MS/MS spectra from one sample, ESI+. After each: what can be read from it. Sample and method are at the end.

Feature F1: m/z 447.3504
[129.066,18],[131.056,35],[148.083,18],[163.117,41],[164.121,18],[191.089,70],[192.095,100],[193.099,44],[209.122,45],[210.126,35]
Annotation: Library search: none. No confident formula. Fragments with one fitting formula: 129.066 C5H9N2O2+. It comes off at 6.9 min.

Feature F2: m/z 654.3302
[225.800,7],[245.286,7],[285.104,9],[393.081,9],[405.133,8],[469.100,11],[525.189,19],[581.242,100] C29H43O8P2+ loss of C4H11N,[614.262,8],[637.304,23] C33H51O8P2+ loss of NH3
Annotation: C33H54NO8P2+; most likely C33H50O8P2 as [M+NH4]+. No structure assigned. A better scan would help confirm this. It comes off at 8.0 min.
Structure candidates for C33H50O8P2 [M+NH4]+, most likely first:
- CC(C)(C)c1ccc(OP2(=O)OCC3(CO2)COP(=O)(Oc2ccc(C(C)(C)C)cc2C(C)(C)C)OC3)c(C(C)(C)C)c1: 0.28
- other: 0.72

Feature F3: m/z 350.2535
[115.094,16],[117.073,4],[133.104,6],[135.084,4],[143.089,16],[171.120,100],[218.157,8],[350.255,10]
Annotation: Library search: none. Tentative formulas, best first: C18H40NOS2+, score 0.15. It comes off at 7.6 min.

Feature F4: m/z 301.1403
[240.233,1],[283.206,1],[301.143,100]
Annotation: Ion formula C16H22NaO4+; adduct and structure open. Another ion of the same compound would help confirm this. It comes off at 7.5 min.

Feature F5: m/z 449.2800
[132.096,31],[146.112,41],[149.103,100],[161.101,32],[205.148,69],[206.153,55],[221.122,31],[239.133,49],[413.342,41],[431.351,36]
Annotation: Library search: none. No confident formula. It comes off at 7.8 min.

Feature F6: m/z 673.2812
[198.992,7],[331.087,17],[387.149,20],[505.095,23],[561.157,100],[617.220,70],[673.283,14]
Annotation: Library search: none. Tentative formulas, best first: C33H46NaO13+, score 0.57. Top candidate: [M+Na]+ of C33H46O13. Assuming C33H46NaO13+: fragment formulas: 617.220 C29H38NaO13+, 561.157 C25H30NaO13+, 505.095 C21H22NaO13+, 387.149 C14H27O12+, 331.087 C10H19O12+. Neutral losses: C4H8 to 617.220. It comes off at 6.8 min.

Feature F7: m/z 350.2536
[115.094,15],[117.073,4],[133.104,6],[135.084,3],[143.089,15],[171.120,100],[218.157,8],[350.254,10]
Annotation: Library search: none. Tentative formulas, best first: C18H40NOS2+, score 0.17. It comes off at 7.7 min.

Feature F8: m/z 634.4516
[121.065,23] C8H9O+,[133.086,100] C6H13O3+,[147.080,17] C10H11O+,[149.096,7] C10H13O+,[165.091,30] C10H13O2+,[177.112,23] C8H17O4+,[209.117,12] C12H17O3+,[247.206,58] C17H27O+,[273.221,8] C19H29O+,[291.232,88] C19H31O2+
Annotation: [M+NH4]+ of C33H60O10; best candidate, uncertain: Nonoxynol-9, CCCCCCCCCc1ccc(OCCOCCOCCOCCOCCOCCOCCOCCOCCO)cc1. It comes off at 6.6 min.
Structure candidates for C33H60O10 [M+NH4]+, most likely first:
- Nonoxynol-9, CCCCCCCCCc1ccc(OCCOCCOCCOCCOCCOCCOCCOCCOCCO)cc1: 0.52
- CCC(C)CCC(CC)c1ccc(OCCOCCOCCOCCOCCOCCOCCOCCOCCO)cc1: 0.07
- CCC(C)CC(C)(CC)c1ccc(OCCOCCOCCOCCOCCOCCOCCOCCOCCO)cc1: 0.06
- CCCCCCC(C)(C)c1ccc(OCCOCCOCCOCCOCCOCCOCCOCCOCCO)cc1: 0.05
- other: 0.30

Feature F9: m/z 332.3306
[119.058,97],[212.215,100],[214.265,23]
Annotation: Ion formula C23H42N+; adduct and structure open. A better scan would help confirm this. It comes off at 6.9 min.

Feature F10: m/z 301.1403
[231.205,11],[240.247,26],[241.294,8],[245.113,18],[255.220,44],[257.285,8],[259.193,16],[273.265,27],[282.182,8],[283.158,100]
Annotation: Ion formula probably C16H22NaO4+. It comes off at 7.5 min.

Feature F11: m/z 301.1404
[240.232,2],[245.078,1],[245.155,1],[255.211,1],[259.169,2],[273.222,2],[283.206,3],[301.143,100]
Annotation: Ion formula C16H22NaO4+; adduct and structure open. Another ion of the same compound would help confirm this. It comes off at 6.8 min.

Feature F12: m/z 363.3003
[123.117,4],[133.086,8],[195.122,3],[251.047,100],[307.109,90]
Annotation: Ion formula C22H39N2O2+; adduct and structure open. Another ion of the same compound would help confirm this. Much of the strong signal is not assigned to this ion. It comes off at 6.8 min.

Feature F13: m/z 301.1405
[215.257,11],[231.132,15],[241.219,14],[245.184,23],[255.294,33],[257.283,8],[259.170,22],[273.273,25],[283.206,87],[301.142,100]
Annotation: Ion formula C16H22NaO4+; adduct and structure open. Another ion of the same compound would help confirm this. It comes off at 7.0 min.

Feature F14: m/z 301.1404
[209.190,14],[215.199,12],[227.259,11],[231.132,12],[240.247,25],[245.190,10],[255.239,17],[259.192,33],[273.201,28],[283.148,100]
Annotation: Ion formula C16H22NaO4+; adduct and structure open. Another ion of the same compound would help confirm this. It comes off at 6.8 min.

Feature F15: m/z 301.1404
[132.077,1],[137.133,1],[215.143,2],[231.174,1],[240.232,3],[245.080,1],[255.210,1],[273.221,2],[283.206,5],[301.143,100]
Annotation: Ion formula C16H22NaO4+; adduct and structure open. Another ion of the same compound would help confirm this. It comes off at 6.7 min.

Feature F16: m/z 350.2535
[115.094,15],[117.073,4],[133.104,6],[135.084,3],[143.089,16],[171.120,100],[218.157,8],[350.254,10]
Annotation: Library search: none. Tentative formulas, best first: C18H40NOS2+, score 0.13. It comes off at 7.3 min.

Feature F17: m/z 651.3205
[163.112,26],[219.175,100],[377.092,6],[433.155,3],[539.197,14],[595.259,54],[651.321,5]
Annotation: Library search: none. Tentative formulas, best first: C30H51O15+, score 0.87. Top candidate: [M+H]+ of C30H50O15. Assuming C30H51O15+: peaks explained: 595.259 C26H43O15+, 539.197 C22H35O15+, 377.092 C11H21O14+, 219.175 C15H23O+, 163.112 C11H15O+. Neutral losses: C4H8 to 595.259. It comes off at 7.1 min.

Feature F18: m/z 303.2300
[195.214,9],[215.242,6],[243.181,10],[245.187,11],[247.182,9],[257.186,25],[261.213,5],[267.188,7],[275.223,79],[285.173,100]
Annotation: Ion formula probably C20H31O2+. A better scan would help confirm this. Much of the strong signal is not assigned to this ion. It comes off at 7.2 min.

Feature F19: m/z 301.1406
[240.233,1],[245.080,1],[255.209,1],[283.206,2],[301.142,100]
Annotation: Ion formula C16H22NaO4+; adduct and structure open. Another ion of the same compound would help confirm this. It comes off at 7.2 min.

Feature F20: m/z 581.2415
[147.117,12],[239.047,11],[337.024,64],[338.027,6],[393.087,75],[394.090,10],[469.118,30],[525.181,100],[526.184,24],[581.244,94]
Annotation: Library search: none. No confident formula. Neutral losses: C4H8 to 525.181. Fragments with one fitting formula: 147.117 C11H15+. It comes off at 7.9 min.

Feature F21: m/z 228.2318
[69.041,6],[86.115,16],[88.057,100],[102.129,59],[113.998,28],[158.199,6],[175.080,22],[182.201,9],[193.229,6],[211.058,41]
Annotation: Ion formula probably C14H30NO+. A better scan would help confirm this. It comes off at 7.6 min.

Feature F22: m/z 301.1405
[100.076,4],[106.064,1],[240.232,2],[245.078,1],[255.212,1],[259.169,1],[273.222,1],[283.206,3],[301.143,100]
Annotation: Ion formula C16H22NaO4+; adduct and structure open. Another ion of the same compound would help confirm this. It comes off at 7.0 min.

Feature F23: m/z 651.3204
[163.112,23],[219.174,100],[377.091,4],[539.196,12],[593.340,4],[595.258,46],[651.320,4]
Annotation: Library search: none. Tentative formulas, best first: C30H51O15+, score 0.83; C28H52NaO15+, score 0.09. Top candidate: [M+H]+ of C30H50O15. Assuming C30H51O15+: fragments: 595.258 C26H43O15+, 539.196 C22H35O15+, 377.091 C11H21O14+, 219.174 C15H23O+, 163.112 C11H15O+. Neutral losses: C4H8 to 595.258. It comes off at 7.3 min.

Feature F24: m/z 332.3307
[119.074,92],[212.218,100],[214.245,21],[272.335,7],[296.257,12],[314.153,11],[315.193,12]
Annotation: Ion formula C23H42N+; adduct and structure open. A better scan would help confirm this. It comes off at 7.1 min.

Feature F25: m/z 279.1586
[137.132,3],[149.023,100] C8H5O3+,[229.195,10],[247.206,17],[261.222,3]
Annotation: Tentatively Dibutyl phthalate, CCCCOC(=O)c1ccccc1C(=O)OCCCC or a related isomer (C16H22O4, [M+H]+). Likely class: Benzene and substituted derivatives. It comes off at 6.8 min.
Structure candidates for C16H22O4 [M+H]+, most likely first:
- Dibutyl phthalate, CCCCOC(=O)c1ccccc1C(=O)OCCCC: 0.31
- Diisobutyl phthalate, CC(C)COC(=O)c1ccccc1C(=O)OCC(C)C: 0.06
- Octyl hydrogen phthalate, CCCCCCCCOC(=O)c1ccccc1C(=O)O: 0.05
- other: 0.58

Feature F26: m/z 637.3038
[337.024,7] C11H15O8P2+,[393.087,16] C15H23O8P2+,[469.118,5] C21H27O8P2+,[525.181,37] C25H35O8P2+,[581.243,100] C29H43O8P2+ loss of C4H8,[637.306,12] C33H51O8P2+ precursor
Annotation: Ion formula probably C33H51O8P2+. Another ion of the same compound would help confirm this. It comes off at 8.0 min.

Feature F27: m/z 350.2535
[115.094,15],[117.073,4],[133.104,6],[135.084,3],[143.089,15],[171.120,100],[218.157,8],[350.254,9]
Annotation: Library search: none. Tentative formulas, best first: C18H40NOS2+, score 0.13. It comes off at 7.1 min.

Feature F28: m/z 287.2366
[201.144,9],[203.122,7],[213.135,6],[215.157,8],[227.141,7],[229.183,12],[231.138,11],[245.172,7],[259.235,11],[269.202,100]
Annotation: Ion formula probably C20H31O+. A better scan would help confirm this. Much of the strong signal is not assigned to this ion. It comes off at 7.2 min.

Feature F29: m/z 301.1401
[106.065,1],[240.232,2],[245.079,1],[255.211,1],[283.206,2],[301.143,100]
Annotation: Ion formula probably C16H22NaO4+. A better scan would help confirm this. It comes off at 7.7 min.

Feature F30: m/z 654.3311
[184.072,4],[334.034,3],[337.018,3],[369.182,13] C19H30O5P+,[393.088,7],[525.182,27],[581.242,100] C29H43O8P2+ loss of C4H11N,[598.272,14],[637.306,44] C33H51O8P2+ loss of NH3,[654.324,11]
Annotation: Ion formula probably C33H54NO8P2+. It comes off at 7.8 min.
Structure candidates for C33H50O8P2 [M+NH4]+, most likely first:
- CC(C)(C)c1ccc(OP2(=O)OCC3(CO2)COP(=O)(Oc2ccc(C(C)(C)C)cc2C(C)(C)C)OC3)c(C(C)(C)C)c1: 0.33
- other: 0.67

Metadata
Mass spectrometer: LTQ Velos ETD
Study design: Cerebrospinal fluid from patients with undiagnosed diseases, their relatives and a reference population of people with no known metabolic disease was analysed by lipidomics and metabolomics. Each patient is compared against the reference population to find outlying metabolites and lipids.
Run type: pooled QC
Method: LC-MS/MS lipidomics, positive mode
Project: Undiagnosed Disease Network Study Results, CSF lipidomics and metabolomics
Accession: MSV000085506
